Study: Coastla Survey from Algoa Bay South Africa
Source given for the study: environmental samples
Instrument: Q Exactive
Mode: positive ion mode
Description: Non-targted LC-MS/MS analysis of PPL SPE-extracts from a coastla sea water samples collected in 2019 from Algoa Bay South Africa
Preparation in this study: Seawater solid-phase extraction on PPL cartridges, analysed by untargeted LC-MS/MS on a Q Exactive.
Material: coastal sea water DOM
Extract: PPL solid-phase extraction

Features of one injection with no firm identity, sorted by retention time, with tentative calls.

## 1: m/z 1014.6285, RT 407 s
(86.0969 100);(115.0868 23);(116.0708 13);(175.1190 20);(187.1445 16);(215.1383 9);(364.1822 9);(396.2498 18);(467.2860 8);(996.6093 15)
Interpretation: Small ions: 116.0708 C5H10NO2+, 115.0868 C5H11N2O+, 86.0969 C5H12N+.

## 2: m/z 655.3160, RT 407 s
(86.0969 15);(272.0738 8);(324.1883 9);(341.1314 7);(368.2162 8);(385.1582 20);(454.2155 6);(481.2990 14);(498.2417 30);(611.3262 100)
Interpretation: Small ions: 86.0969 C5H12N+.

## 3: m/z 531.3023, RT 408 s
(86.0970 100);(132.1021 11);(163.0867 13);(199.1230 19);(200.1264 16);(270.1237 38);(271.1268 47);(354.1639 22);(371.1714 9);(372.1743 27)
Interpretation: Small ions: 132.1021 C6H14NO2+, 86.0970 C5H12N+.
